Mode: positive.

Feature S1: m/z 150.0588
BIG PEAKS, > 20 %: 133.0318 [C5H9O2S+], 102.0556 [C4H8NO2+], 87.0274 [C4H7S+], 84.0449 [C4H6NO+], 74.0254, 61.0126
MID-SIZE PEAKS, 5–20 %: 105.0016 [C3H5O2S+], 104.0533 [C4H10NS+], 85.0475, 85.0288 [C4H5O2+], 74.0611 [C3H8NO+], 72.0039
SMALL PEAKS, ≤ 5 %: 103.0563, 85.0109, 75.0296, 70.9959, 63.0084, 62.0114
Interpretation: The ion is C5H12NO2S+. Confidence 1.00. Retention time: 0.4 min.

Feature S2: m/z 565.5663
BIG PEAKS, > 20 %: 327.3380 [C20H43N2O+], 310.3110 [C20H40NO+], 299.3054 [C18H39N2O+], 282.2791 [C18H36NO+]
MID-SIZE PEAKS, 5–20 %: 565.5721 [C36H73N2O2+ precursor], 563.3813, 365.1039, 311.3151, 309.3286, 300.3080, 283.2830, 281.2956 [C18H37N2+], 203.0525, 185.0433, 158.9645, 90.9765
SMALL PEAKS, ≤ 5 %: 563.3365, 328.3439, 312.3192, 310.2369, 284.8150, 226.9503, 107.9673
Interpretation: Tentative composition C36H73N2O2+. The call may need more than this one scan. Confidence 0.80. Retention time: 10.7 min.
Ranked candidates for C36H72N2O2 [M+H]+: N-[2-(hexadecanoylamino)ethyl]octadecanamide, CCCCCCCCCCCCCCCCCC(=O)NCCNC(=O)CCCCCCCCCCCCCCC 11%; CCCCCCCCCCCCCCCC(=O)NCCN(CC)C(=O)CCCCCCCCCCCCCCC (in silico) 5%; other 84%

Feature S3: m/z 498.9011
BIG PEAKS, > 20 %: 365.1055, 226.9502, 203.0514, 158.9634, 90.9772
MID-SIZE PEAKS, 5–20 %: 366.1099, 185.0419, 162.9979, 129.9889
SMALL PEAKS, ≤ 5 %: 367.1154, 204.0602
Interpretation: Reads as salt cluster ion (C7H3O10F6Na6+). A better scan would help confirm this. Confidence 0.94. Retention time: 11.6 min.

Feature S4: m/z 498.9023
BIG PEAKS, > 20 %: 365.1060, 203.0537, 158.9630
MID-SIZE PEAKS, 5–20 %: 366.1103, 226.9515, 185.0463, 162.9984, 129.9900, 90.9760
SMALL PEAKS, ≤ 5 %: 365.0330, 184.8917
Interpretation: Reads as salt cluster ion (C7H3O10F6Na6+). A better scan would help confirm this. Confidence 0.93. Retention time: 11.0 min.

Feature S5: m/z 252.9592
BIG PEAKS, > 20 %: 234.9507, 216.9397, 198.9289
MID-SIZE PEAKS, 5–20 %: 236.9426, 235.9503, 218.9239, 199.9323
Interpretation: Reads as inorganic or metal-containing ion. Confidence 0.80. Retention time: 2.4 min.

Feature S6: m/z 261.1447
BIG PEAKS, > 20 %: 198.1128 [C10H16NO3+], 130.0496 [C5H8NO3+], 86.0969 [C5H12N+], 84.0446 [C4H6NO+]
MID-SIZE PEAKS, 5–20 %: 244.1189 [C11H18NO5+], 236.9423, 234.9527, 188.0699, 170.1179 [C9H16NO2+], 144.0772, 132.1015 [C6H14NO2+], 118.0640, 102.0555 [C4H8NO2+], 87.1036, 69.0715
Interpretation: [M+H]+ of C11H20N2O5; a weak lead is gamma-Glutamylleucine, CC(C)CC(NC(=O)CCC(N)C(=O)O)C(=O)O or something close to it. Likely class: Carboxylic acids and derivatives. Confidence 0.57. Retention time: 3.2 min.
Ranked candidates for C11H20N2O5 [M+H]+: gamma-Glutamylleucine, CC(C)CC(NC(=O)CCC(N)C(=O)O)C(=O)O 57%; gamma-Glu-Ile, CCC(C)C(NC(=O)CCC(N)C(=O)O)C(=O)O 15%; 2-[[(4S)-4-amino-4-carboxybutanoyl]amino]hexanoic acid, CCCCC(NC(=O)CCC(N)C(=O)O)C(=O)O 8%; other 20%

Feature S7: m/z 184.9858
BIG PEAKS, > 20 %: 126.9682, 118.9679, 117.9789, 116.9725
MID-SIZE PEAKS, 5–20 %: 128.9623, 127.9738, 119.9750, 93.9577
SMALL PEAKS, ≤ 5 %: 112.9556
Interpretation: Reads as inorganic or metal-containing ion. Confidence 0.80. Retention time: 10.5 min.

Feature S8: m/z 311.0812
BIG PEAKS, > 20 %: 311.0815 [C12H15N4O4S+ precursor], 156.0772 [C6H10N3O2+ from *Nc1cc(OC)nc(OC)n1], 156.0120 [C6H6NO2S+ from *S(=O)(=O)c1ccc(N)cc1], 108.0447 [C6H6NO+], 92.0500 [C6H6N+ from *c1ccc(N)cc1]
MID-SIZE PEAKS, 5–20 %: 245.1035 [C12H13N4O2+], 218.0229 [C6H8N3O4S+ from *S(=O)(=O)Nc1cc(OC)nc(OC)n1], 173.0589, 157.0802, 155.0690, 154.0614 [C6H8N3O2+ from *Nc1cc(OC)nc(OC)n1]
SMALL PEAKS, ≤ 5 %: 230.0800, 141.0533, 127.0505
Interpretation: [M+H]+ of C12H14N4O4S, probably Sulfadimethoxine, COc1cc(NS(=O)(=O)c2ccc(N)cc2)nc(OC)n1. Confidence 0.79. Retention time: 4.6 min.
Ranked candidates for C12H14N4O4S [M+H]+: Sulfadimethoxine, COc1cc(NS(=O)(=O)c2ccc(N)cc2)nc(OC)n1 79%; sulphamoprine, COc1cc(OC)nc(NS(=O)(=O)c2ccc(N)cc2)n1 9%; Sulfadoxine, COc1ncnc(NS(=O)(=O)c2ccc(N)cc2)c1OC 5%; other 7%

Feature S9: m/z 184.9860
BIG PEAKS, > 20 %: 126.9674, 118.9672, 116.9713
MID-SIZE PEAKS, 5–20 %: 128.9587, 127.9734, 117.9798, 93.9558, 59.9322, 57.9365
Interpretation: Reads as inorganic or metal-containing ion. Confidence 0.80. Retention time: 11.2 min.

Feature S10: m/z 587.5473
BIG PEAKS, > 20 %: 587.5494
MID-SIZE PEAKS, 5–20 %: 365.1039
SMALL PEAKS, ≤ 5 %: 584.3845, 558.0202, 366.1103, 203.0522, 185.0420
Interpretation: Tentative composition C36H72N2NaO2+. Another ion of the same compound would help confirm this. Retention time: 10.6 min.

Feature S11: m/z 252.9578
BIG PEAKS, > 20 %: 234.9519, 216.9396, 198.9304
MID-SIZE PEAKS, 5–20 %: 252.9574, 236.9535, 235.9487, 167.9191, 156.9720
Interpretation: Reads as inorganic or metal-containing ion. Confidence 0.80. Retention time: 2.0 min.

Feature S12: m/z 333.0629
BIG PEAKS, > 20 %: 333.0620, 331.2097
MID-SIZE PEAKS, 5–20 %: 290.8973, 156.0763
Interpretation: The ion is C12H14N4NaO4S+. Another ion of the same compound would help confirm this. Retention time: 4.6 min.

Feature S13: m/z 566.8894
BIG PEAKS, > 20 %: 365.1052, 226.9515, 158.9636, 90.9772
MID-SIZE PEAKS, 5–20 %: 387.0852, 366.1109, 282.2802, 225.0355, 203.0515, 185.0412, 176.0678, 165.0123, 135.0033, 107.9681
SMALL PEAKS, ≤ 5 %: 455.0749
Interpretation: Reads as salt cluster ion (C8O8F12Na5+). A better scan would help confirm this. Confidence 0.80. Retention time: 11.5 min.

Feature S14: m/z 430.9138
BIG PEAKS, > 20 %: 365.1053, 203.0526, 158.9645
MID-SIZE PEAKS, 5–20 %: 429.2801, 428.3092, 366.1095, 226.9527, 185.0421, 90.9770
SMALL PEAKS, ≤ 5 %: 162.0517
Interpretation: Reads as salt cluster ion (C6O6F9Na4+). Confidence 0.81. Retention time: 11.2 min.

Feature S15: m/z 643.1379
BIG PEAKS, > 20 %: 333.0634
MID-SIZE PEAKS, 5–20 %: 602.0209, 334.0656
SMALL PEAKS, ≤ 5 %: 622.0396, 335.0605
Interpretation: Tentative composition C24H28N8NaO8S2+. Confidence 0.79. Retention time: 4.7 min.

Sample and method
Source: Mus musculus
Mass spectrometer: maXis
Study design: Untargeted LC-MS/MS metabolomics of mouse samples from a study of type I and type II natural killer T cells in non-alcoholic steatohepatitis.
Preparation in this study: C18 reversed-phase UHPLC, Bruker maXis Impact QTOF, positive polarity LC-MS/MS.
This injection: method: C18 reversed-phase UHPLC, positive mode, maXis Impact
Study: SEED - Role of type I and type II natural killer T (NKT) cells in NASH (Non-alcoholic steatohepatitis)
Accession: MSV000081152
